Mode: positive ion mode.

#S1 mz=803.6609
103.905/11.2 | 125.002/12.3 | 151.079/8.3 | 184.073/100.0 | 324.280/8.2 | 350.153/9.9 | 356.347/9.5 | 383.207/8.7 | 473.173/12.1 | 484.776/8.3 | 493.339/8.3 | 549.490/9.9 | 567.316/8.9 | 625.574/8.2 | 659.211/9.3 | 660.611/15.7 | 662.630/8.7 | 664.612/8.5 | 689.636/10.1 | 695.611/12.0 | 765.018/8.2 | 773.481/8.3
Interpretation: Tentatively the lipid SM 40:1;O3 (C45H91N2O7P, [M+H]+). This scan alone may not settle the call. Estimated probability 0.67. RT 13.4 min.
Assigned peaks: 549.490 = C35H65O4+; 493.339 = C24H50N2O6P+; 184.073 = C5H15NO4P+

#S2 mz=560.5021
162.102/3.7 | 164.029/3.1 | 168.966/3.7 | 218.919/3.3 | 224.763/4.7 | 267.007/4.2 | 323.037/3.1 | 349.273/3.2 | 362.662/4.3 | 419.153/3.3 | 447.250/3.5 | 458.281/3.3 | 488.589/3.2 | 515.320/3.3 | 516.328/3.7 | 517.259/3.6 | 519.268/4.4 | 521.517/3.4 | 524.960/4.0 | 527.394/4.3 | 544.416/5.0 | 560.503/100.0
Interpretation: The ion is C34H67NNaO3+. Another ion of the same compound would help confirm this. RT 12.5 min.

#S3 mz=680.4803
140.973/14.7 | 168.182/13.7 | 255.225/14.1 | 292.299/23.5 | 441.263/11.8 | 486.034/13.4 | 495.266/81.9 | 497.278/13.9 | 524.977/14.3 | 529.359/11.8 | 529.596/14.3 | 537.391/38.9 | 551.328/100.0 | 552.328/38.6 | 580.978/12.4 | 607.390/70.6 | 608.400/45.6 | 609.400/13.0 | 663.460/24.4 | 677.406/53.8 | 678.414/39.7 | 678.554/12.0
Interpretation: Ion formula probably C42H67NO4P+. Estimated probability 0.60. RT 12.8 min.
Assigned peaks: 607.390 = C38H56O4P+; 551.328 = C34H48O4P+; 497.278 = C30H42O4P+; 495.266 = C30H40O4P+; 292.299 = C20H38N+

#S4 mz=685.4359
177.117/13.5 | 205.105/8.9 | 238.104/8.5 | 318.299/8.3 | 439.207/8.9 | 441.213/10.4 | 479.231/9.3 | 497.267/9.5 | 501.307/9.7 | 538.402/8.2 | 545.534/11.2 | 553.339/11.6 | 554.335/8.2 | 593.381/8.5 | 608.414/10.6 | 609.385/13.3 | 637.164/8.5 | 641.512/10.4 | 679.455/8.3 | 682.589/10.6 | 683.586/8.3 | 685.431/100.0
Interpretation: Ion formula probably C42H63NaO4P+. Another ion of the same compound would help confirm this. RT 12.8 min.

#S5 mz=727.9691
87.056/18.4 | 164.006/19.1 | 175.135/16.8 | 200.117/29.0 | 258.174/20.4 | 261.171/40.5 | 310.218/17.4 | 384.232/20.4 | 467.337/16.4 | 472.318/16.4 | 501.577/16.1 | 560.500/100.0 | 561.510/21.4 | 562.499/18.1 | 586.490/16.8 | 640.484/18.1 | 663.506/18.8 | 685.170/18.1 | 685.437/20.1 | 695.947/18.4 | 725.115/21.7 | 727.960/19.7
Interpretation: Precursor loses CH4O to 695.947. Small ions: 87.056 C3H7N2O+. RT 12.6 min.

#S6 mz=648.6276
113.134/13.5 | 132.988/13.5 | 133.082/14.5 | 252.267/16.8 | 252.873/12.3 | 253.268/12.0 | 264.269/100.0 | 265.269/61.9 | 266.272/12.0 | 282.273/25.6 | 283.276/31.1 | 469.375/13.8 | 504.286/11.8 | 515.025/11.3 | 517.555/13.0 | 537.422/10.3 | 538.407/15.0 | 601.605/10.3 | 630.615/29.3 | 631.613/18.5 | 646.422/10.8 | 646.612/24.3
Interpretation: Probably Cer 42:2;O2, C42H81NO3, as [M+H]+. Much of the strong signal is not assigned to this ion. RT 12.8 min.

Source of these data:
Organism listed for the study: Homo sapiens
Acquired on: maXis
Preparation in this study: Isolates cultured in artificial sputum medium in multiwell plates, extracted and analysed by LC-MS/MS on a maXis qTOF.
Medium: artificial sputum medium
Material: culture
Data set: CF Strains ASM Media
Accession: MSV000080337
